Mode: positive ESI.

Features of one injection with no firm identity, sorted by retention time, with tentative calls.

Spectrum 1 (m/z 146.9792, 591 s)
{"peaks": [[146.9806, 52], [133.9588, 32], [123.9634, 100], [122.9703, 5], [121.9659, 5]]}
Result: Reads as inorganic or metal-containing ion.

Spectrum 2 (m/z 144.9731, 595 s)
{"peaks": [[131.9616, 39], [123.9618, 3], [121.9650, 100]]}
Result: Reads as inorganic or metal-containing ion. A better scan would help confirm this.

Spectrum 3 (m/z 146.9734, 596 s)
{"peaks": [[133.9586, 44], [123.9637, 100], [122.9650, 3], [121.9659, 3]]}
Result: Reads as inorganic or metal-containing ion.

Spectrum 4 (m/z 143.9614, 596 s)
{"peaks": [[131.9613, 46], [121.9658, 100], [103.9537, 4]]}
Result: Reads as iron adduct ion (FeC2H4N2O2+). A better scan would help confirm this.

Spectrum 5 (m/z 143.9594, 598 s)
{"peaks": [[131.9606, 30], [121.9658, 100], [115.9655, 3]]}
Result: Reads as inorganic or metal-containing ion.

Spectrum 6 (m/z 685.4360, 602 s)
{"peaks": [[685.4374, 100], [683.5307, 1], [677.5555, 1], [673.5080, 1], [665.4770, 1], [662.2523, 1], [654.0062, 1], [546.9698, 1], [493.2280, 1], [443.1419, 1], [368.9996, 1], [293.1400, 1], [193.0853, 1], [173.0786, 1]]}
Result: Composition C42H63NaO4P+; not identified further. Another ion of the same compound would help confirm this.

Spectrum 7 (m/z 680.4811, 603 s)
{"peaks": [[665.4536, 11, "C41H64NO4P+•"], [664.4511, 21], [663.4532, 100, "C42H64O4P+"], [608.3936, 18], [607.3870, 18], [552.3229, 9, "C33H47NO4P+"], [551.3239, 18], [496.2764, 15], [495.2663, 27, "C30H40O4P+"], [439.1965, 16], [383.1403, 20, "C22H24O4P+"], [327.0458, 8], [295.1482, 9, "C23H19+"], [173.0766, 9]]}
Result: Likely Tris(2,4-di-tert-butylphenyl)phosphate, CC(C)(C)c1ccc(OP(=O)(Oc2ccc(C(C)(C)C)cc2C(C)(C)C)Oc2ccc(C(C)(C)C)cc2C(C)(C)C)c(C(C)(C)C)c1 (C42H63O4P, [M+NH4]+). Likely class: Organic phosphoric acids and derivatives.
Ranked candidates for C42H63O4P [M+NH4]+: 0.79 Tris(2,4-di-tert-butylphenyl)phosphate, CC(C)(C)c1ccc(OP(=O)(Oc2ccc(C(C)(C)C)cc2C(C)(C)C)Oc2ccc(C(C)(C)C)cc2C(C)(C)C)c(C(C)(C)C)c1 | 0.21 none of these

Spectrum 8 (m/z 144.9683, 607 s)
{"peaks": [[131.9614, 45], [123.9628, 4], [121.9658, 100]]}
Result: Reads as inorganic or metal-containing ion.

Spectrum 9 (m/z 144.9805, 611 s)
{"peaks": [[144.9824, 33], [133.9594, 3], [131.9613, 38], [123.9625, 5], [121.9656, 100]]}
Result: Reads as inorganic or metal-containing ion.

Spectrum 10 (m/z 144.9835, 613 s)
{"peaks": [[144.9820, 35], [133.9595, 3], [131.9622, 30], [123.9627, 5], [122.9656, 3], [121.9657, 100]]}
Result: Reads as inorganic or metal-containing ion.

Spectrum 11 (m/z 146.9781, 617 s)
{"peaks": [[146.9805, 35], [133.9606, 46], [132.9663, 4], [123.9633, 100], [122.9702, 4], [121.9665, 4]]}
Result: Reads as inorganic or metal-containing ion.

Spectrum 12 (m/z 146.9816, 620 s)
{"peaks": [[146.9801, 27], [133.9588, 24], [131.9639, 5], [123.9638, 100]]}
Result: Reads as inorganic or metal-containing ion.

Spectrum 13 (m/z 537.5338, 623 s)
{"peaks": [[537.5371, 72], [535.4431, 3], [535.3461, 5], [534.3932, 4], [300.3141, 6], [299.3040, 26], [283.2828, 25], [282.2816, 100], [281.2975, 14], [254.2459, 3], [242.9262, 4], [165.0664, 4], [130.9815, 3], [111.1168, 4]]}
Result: Best ion formula, uncertain: C34H69N2O2+. A better scan would help confirm this.

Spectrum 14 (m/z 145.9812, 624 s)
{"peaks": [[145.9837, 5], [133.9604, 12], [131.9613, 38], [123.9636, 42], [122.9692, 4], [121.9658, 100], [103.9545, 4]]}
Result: Reads as inorganic or metal-containing ion.

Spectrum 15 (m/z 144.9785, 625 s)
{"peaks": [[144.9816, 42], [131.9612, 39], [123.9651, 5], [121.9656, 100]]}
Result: Reads as inorganic or metal-containing ion.

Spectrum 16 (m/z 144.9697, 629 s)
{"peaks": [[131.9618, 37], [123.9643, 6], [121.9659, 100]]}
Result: Reads as inorganic or metal-containing ion. A better scan would help confirm this.
